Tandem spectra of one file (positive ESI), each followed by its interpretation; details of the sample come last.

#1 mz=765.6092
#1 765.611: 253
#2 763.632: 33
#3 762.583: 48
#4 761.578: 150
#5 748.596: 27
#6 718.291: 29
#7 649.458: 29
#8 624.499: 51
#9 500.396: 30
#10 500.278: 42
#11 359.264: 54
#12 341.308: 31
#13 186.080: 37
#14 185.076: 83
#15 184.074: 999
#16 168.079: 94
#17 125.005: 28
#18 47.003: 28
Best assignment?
A weak lead: PC 33:0, C41H82NO8P, [M+NH4]+. Retention 602 s.
Assigned peaks: m/z 168.079 C5H15NO3P+; m/z 184.074 C5H15NO4P+; m/z 624.499 C33H71NO7P+; m/z 765.611 C41H86N2O8P+ precursor

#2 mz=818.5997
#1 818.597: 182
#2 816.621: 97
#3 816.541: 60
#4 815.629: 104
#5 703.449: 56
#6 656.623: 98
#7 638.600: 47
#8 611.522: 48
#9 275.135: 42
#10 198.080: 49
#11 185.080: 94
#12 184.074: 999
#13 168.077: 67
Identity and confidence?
A weak lead: PC O-40:7, C48H84NO7P, [M+H]+. This scan alone may not settle the call. Retention 602 s.
Assigned peaks: m/z 184.074 C5H15NO4P+

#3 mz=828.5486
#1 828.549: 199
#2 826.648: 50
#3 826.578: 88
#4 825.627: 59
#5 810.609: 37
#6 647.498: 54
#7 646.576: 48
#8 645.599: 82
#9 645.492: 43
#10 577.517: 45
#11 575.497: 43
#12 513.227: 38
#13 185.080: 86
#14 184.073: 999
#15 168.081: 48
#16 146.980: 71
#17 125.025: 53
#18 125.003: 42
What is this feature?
Probably PC 40:9, C48H78NO8P, as [M+H]+. Retention 596 s.
Assigned peaks: m/z 125.025 C6H5O3+; m/z 168.081 C12H10N+; m/z 184.073 C5H15NO4P+; m/z 577.517 C37H69O4+; m/z 645.492 C43H65O4+; m/z 645.599 C46H77O+; m/z 828.549 C48H79NO8P+ precursor

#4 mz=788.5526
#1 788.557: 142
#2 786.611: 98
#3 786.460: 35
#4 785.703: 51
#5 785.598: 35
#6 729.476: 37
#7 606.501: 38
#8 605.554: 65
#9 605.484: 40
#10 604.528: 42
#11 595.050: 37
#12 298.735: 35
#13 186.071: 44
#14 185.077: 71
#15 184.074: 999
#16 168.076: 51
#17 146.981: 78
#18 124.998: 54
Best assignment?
Tentative composition C46H79NO7P+. This scan alone may not settle the call. Retention 641 s.
Assigned peaks: m/z 184.074 C5H15NO4P+; m/z 788.557 C46H79NO7P+ precursor

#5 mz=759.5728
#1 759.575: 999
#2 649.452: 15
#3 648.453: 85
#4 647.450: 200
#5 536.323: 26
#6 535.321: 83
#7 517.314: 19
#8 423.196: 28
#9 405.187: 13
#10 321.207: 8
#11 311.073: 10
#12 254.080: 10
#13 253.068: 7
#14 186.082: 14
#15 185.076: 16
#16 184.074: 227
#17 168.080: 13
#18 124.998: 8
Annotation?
A weak lead: PC 34:2, C42H80NO8P, [M+H]+. What was isolated is the M+1 isotope of that ion. Retention 618 s.

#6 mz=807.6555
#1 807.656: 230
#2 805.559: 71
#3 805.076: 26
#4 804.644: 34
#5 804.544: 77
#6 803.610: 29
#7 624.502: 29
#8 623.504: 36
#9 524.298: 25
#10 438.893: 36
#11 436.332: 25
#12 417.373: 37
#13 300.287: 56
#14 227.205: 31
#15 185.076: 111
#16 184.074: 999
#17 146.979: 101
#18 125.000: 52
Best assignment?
Tentative composition C44H92N2O8P+. Retention 636 s.
Assigned peaks: m/z 184.074 C5H15NO4P+; m/z 807.656 C44H92N2O8P+ precursor

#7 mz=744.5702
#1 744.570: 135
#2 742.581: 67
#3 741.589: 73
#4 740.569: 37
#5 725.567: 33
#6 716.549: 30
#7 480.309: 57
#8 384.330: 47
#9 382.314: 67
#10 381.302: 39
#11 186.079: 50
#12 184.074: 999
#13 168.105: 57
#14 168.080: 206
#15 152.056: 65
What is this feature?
A weak lead: SM 36:3;O3, C41H79N2O7P, [M+H]+. What was isolated is the M+1 isotope of that ion. Retention 618 s.

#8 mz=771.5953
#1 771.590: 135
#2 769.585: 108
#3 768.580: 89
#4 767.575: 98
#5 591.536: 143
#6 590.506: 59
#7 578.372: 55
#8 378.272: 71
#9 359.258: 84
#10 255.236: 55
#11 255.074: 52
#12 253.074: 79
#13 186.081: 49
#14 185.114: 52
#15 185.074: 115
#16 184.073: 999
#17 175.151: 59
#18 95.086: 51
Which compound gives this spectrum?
Tentative composition C41H85N2NaO7P+. This ion alone may not settle the call. Retention 623 s.
Assigned peaks: m/z 95.086 C7H11+; m/z 185.114 C8H18NaO3+

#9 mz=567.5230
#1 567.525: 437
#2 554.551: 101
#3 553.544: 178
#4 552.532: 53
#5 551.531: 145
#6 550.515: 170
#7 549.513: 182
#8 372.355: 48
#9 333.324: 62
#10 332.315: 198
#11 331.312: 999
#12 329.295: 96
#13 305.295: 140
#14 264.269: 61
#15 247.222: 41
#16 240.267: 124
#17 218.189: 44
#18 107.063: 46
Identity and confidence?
Losses from the precursor: H2O to 549.513. Tentative formulas, best first: C38H67N2O+, score 0.87. Top candidate: [M+H]+ of C38H66N2O. Under C38H67N2O+: peaks explained: 549.513 C38H65N2+, 331.312 C22H39N2+, 329.295 C22H37N2+, 305.295 C20H37N2+, 264.269 C18H34N+, 240.267 C16H34N+, 218.189 C15H24N+. Retention 647 s.

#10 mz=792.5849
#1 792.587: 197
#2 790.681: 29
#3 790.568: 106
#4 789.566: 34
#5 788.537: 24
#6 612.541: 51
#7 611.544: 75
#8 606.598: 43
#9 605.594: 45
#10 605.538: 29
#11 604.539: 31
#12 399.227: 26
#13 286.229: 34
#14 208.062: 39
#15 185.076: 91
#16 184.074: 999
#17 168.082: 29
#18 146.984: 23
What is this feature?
Tentative composition C46H83NO7P+. Class: Glycerophospholipids. Retention 630 s.
Assigned peaks: m/z 184.074 C5H15NO4P+; m/z 606.598 C43H76N+; m/z 792.587 C46H83NO7P+ precursor

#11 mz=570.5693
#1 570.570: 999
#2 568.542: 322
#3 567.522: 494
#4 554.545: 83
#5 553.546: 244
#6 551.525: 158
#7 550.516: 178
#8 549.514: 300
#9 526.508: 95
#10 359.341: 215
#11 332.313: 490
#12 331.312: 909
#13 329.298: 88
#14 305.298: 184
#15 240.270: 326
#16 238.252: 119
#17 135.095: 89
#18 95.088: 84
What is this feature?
Losses from the precursor: NH3 to 553.546. Retention 640 s.

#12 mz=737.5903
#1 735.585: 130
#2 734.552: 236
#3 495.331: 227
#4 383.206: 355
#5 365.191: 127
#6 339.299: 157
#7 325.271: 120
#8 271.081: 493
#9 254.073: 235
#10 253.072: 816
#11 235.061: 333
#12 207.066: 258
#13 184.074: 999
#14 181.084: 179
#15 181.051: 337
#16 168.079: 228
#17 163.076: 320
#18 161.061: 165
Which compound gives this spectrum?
Not annotated. Retention 637 s.

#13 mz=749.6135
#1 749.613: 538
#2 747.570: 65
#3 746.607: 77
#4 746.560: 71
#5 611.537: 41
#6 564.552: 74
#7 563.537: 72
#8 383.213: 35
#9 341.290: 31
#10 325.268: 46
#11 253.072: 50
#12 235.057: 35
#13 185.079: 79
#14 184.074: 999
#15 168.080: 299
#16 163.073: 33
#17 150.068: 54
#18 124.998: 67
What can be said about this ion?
A weak lead: PC O-33:1, C41H82NO7P, [M+NH4]+. This scan alone may not settle the call. Retention 621 s.
Assigned peaks: m/z 124.998 C4HN2O3+; m/z 168.080 C5H15NO3P+; m/z 184.074 C5H15NO4P+; m/z 563.537 C37H71O3+; m/z 564.552 C40H70N+; m/z 749.613 C41H86N2O7P+ precursor

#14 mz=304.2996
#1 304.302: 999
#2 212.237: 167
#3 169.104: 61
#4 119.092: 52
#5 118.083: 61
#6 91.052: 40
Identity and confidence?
The ion is C21H38N+. Retention 656 s.

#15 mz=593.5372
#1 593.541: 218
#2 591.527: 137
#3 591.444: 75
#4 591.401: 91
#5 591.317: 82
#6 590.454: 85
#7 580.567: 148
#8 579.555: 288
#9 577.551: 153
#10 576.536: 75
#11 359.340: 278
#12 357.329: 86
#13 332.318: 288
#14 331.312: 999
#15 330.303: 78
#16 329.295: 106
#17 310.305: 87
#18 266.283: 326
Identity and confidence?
Tentative formulas, best first: C40H69N2O+, score 0.22. Retention 667 s.

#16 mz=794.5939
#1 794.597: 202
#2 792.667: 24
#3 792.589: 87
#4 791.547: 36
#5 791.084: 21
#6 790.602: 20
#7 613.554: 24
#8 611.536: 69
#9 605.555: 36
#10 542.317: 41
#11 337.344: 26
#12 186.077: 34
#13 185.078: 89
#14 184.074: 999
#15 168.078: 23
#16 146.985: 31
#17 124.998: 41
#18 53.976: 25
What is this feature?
A weak lead: PC O-38:6, C46H82NO7P, [M+H]+. What was isolated is the M+2 isotope of that ion. Retention 607 s.

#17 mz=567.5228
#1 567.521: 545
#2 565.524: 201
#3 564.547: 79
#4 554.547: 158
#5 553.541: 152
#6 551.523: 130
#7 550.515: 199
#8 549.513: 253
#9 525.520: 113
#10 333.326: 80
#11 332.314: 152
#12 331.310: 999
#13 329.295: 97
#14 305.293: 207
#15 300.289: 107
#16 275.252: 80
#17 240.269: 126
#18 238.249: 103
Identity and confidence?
Losses from the precursor: H2O to 549.513. Tentative formulas, best first: C38H67N2O+, score 0.64. Top candidate: [M+H]+ of C38H66N2O. Under C38H67N2O+: fragment formulas: 549.513 C38H65N2+, 525.520 C36H65N2+, 333.326 C22H41N2+, 331.310 C22H39N2+, 329.295 C22H37N2+, 305.293 C20H37N2+, 240.269 C16H34N+. Retention 630 s.

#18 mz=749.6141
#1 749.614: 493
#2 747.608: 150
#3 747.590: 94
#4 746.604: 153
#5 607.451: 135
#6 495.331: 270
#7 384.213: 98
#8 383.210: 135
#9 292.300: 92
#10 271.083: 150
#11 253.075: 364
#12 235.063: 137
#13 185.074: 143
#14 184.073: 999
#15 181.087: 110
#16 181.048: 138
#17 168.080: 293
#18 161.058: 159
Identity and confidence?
A weak lead: PC O-33:1, C41H82NO7P, [M+NH4]+. Retention 654 s.
Assigned peaks: m/z 181.087 C10H13O3+; m/z 184.073 C5H15NO4P+; m/z 292.300 C20H38N+; m/z 384.213 C16H35NO7P+; m/z 749.614 C41H86N2O7P+ precursor

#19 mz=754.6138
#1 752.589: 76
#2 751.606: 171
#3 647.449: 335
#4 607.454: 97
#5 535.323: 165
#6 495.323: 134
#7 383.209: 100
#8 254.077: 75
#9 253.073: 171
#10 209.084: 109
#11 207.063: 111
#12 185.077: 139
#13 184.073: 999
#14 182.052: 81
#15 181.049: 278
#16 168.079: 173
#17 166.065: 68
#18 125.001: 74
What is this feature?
Tentative composition C44H85NO6P+. Retention 606 s.

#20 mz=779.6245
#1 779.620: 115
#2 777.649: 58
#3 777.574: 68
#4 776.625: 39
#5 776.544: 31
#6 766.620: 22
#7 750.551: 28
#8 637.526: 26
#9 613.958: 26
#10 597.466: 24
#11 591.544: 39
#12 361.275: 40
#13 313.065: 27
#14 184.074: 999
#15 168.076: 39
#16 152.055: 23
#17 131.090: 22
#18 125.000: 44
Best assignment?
Tentative composition C42H88N2O8P+. Retention 643 s.
Assigned peaks: m/z 125.000 C2H6O4P+; m/z 184.074 C5H15NO4P+; m/z 779.620 C42H88N2O8P+ precursor

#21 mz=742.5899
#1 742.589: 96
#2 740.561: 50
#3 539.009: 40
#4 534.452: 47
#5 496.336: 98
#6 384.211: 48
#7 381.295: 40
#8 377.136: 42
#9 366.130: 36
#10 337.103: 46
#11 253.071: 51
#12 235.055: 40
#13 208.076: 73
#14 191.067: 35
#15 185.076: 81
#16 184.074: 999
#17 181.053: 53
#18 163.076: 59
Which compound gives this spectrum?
Tentative composition C42H82N2O6P+. What was isolated is the M+1 isotope of that ion. Retention 613 s.

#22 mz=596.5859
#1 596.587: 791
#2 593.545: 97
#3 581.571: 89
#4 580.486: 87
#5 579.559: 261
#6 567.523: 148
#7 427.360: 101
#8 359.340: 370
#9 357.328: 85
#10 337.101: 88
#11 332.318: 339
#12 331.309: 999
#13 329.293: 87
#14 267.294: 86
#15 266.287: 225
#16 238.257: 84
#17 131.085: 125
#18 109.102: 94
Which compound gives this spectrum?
Losses from the precursor: NH3 to 579.559. Tentative formulas, best first: C40H74N3+, score 0.86. Under C40H74N3+: fragments: 579.559 C40H71N2+, 359.340 C24H43N2+, 357.328 C24H41N2+, 331.309 C22H39N2+, 266.287 C18H36N+, 131.085 C10H11+, 109.102 C8H13+. Retention 654 s.

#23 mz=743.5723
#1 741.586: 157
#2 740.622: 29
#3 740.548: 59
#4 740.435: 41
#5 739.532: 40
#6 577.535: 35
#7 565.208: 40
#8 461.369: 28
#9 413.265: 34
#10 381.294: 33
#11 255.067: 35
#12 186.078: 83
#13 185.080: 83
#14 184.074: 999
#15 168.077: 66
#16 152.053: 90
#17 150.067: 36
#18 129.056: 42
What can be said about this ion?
A weak lead: SM 36:3;O3, C41H79N2O7P, [M+H]+. This scan alone may not settle the call. Retention 605 s.
Assigned peaks: m/z 168.077 C5H15NO3P+; m/z 184.074 C5H15NO4P+

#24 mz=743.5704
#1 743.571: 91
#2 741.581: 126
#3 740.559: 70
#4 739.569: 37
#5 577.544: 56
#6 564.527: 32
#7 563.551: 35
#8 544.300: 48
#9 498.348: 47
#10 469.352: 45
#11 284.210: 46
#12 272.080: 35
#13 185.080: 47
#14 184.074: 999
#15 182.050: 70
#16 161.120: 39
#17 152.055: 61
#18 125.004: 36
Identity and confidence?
A weak lead: SM 36:3;O3, C41H79N2O7P, [M+H]+. This scan alone may not settle the call. Retention 619 s.
Assigned peaks: m/z 184.074 C5H15NO4P+; m/z 743.571 C41H80N2O7P+ precursor

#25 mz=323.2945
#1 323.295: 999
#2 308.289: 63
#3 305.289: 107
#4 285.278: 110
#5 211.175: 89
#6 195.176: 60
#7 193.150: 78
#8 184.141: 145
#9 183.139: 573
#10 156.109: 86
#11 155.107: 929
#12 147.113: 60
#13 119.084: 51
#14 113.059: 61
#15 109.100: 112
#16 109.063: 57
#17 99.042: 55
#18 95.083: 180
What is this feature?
Ion C21H39O2+, likely [M+H]+ of C21H38O2; structure open. This scan alone may not settle the call. Retention 635 s.
Assigned peaks: m/z 109.100 C8H13+; m/z 155.107 C9H15O2+; m/z 183.139 C11H19O2+; m/z 195.176 C13H23O+; m/z 285.278 C18H37O2+ loss of C3H2; m/z 323.295 C21H39O2+ precursor
Chance of each structure for C21H38O2 [M+H]+: 16% decyl undec-10-ynoate, C#CCCCCCCCCC(=O)OCCCCCCCCCC; 5% 3-Hexadecyl-5-methylfuran-2(5H)-one, CCCCCCCCCCCCCCCCC1=CC(C)OC1=O; 79% not listed

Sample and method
Organism: Tunicata
MS platform: Bruker Maxis qTOF
Study design: Extracts of South African tunicates were profiled by LC-MS/MS for molecular networking. The runs are individual collected specimens with no designed comparison.
Preparation in this study: Tunicate extracts analysed on a Bruker Maxis qTOF mass spectrometer.
This injection: method: Bruker Maxis qTOF; material: tunicate extract; setting: South Africa marine collection
Title: South African Tunicate Collection
